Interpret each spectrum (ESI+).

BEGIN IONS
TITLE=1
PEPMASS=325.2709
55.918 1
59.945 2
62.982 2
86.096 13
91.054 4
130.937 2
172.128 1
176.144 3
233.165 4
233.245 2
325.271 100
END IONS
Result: Low-mass fragments fit 91.054 C7H7+, 86.096 C5H12N+. Often a marker: 91.054 (benzyl or tropylium), 86.096 (leucine or isoleucine immonium); isomers are possible. RT = 1311 s

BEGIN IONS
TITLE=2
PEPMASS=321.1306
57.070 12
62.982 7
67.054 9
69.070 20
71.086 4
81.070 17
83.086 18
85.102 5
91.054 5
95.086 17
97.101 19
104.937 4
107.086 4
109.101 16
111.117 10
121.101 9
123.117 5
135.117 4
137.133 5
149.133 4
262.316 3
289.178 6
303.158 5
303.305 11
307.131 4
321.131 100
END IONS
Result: Formula candidates: C21H21OS+ (score 0.77, explains 80%); C15H22NaO6+ (score 0.08, explains 80%). If C21H21OS+: fragment formulas: 135.117 C10H15+, 123.117 C9H15+, 121.101 C9H13+, 109.101 C8H13+, 107.086 C8H11+, 97.101 C7H13+, 95.086 C7H11+, 91.054 C7H7+, 85.102 C6H13+, 83.086 C6H11+, 81.070 C6H9+, 71.086 C5H11+, 69.070 C5H9+, 67.054 C5H7+, 57.070 C4H9+. RT = 1311 s

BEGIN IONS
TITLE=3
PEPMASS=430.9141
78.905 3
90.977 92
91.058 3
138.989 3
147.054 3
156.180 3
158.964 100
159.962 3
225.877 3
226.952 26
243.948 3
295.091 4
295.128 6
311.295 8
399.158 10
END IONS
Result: Likely salt cluster ion: C6H6O12Na7+. Confidence 0.84. RT = 1312 s

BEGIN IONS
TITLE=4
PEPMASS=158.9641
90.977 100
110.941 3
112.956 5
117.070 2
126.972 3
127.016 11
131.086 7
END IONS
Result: Likely inorganic or metal-containing ion. Confidence 0.80. RT = 1313 s

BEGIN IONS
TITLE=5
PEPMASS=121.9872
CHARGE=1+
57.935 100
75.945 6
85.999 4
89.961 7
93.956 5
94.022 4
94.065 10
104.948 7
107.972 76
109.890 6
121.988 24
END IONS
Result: Likely inorganic or metal-containing ion. Confidence 0.80. RT = 1315 s

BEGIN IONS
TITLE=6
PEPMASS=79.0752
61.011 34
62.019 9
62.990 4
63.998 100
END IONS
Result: Ion formula probably C3H11O2+. Another ion of the same compound would help confirm this. RT = 1317 s

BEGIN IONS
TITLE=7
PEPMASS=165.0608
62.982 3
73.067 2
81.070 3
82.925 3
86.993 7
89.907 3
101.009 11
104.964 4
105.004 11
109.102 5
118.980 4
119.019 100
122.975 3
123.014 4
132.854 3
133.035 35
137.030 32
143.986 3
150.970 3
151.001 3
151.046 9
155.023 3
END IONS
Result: Likely magnesium adduct ion: MgC4H13O5+. Confidence 0.94. RT = 1317 s

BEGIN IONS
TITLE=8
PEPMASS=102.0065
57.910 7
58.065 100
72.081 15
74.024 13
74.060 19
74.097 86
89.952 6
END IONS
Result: Not annotated. RT = 1319 s

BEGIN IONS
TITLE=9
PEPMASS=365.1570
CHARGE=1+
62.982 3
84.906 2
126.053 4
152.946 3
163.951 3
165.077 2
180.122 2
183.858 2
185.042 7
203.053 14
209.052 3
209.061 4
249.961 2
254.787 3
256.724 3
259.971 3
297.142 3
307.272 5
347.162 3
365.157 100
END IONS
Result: Ion formula probably C17H26NaO7+. RT = 1319 s

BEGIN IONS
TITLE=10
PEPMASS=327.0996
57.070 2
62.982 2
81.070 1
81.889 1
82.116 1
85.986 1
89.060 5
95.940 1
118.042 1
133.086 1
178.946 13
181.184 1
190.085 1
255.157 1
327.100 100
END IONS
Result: Low-mass fragments fit 133.086 C6H13O3+, 89.060 C4H9O2+, 81.070 C6H9+, 57.070 C4H9+. Often a marker: 89.060 (polyethylene glycol unit); isomers are possible. RT = 1319 s

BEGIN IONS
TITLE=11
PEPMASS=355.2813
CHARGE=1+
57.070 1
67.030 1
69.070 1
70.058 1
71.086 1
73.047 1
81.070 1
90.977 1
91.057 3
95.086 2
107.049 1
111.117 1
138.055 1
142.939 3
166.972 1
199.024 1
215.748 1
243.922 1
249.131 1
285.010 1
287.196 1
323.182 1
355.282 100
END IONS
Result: Low-mass fragments fit 138.055 C7H8NO2+, 111.117 C8H15+, 107.049 C7H7O+, 95.086 C7H11+, 81.070 C6H9+, 71.086 C5H11+, 69.070 C5H9+, 67.030 C3H3N2+, 57.070 C4H9+. RT = 1319 s

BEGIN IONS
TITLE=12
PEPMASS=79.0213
61.011 23 C2H5S+ loss of H2O
62.019 5
62.990 2
63.998 65
79.021 100 C2H7OS+ precursor
END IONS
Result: C2H6OS, seen as [M+H]+; assigned to Dimethyl sulfoxide, C[S+](C)[O-]. Confidence 0.90. RT = 1320 s.
Ranked candidates for C2H6OS [M+H]+: 0.90 Dimethyl sulfoxide, C[S+](C)[O-] | 0.10 other

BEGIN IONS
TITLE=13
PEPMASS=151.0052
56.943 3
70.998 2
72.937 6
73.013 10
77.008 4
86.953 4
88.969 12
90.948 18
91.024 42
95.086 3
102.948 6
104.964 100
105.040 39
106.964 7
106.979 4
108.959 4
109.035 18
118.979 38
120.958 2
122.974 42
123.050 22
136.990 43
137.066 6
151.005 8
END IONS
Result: Likely iron adduct ion: FeC3H11O3+. Confidence 0.97. RT = 1322 s

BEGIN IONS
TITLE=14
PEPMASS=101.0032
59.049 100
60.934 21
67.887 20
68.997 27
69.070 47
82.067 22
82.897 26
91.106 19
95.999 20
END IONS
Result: Composition C2H6NaOS+; not identified further. Another ion of the same compound would help confirm this. RT = 1323 s

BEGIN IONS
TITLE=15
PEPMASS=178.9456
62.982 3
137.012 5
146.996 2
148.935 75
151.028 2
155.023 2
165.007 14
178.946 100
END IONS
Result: Likely inorganic or metal-containing ion. This scan alone may not settle the call. Confidence 0.78. RT = 1324 s

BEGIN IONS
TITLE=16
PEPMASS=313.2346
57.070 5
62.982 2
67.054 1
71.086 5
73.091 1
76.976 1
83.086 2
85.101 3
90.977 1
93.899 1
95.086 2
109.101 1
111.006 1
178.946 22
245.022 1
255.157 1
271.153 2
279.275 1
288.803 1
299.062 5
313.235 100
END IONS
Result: Low-mass fragments fit 109.101 C8H13+, 95.086 C7H11+, 85.101 C6H13+, 83.086 C6H11+, 71.086 C5H11+, 57.070 C4H9+. RT = 1326 s

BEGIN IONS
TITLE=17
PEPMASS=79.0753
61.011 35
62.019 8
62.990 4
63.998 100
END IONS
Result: Ion formula probably C3H11O2+. Another ion of the same compound would help confirm this. RT = 1328 s

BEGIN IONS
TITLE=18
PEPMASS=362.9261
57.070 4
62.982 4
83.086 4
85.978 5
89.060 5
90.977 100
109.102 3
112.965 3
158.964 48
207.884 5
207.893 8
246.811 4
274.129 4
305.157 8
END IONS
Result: Likely salt cluster ion: C5H5O10Na6+. Confidence 0.94. RT = 1329 s

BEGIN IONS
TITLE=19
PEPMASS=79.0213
61.011 22 C2H5S+ loss of H2O
62.019 5
62.990 2
63.998 65
79.021 100 C2H7OS+ precursor
END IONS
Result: C2H6OS, seen as [M+H]+; assigned to Dimethyl sulfoxide, C[S+](C)[O-]. Confidence 0.90. RT = 1331 s.
Ranked candidates for C2H6OS [M+H]+: 0.90 Dimethyl sulfoxide, C[S+](C)[O-] | 0.10 other

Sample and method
Mass spectrometer: Q Exactive HF
Sample: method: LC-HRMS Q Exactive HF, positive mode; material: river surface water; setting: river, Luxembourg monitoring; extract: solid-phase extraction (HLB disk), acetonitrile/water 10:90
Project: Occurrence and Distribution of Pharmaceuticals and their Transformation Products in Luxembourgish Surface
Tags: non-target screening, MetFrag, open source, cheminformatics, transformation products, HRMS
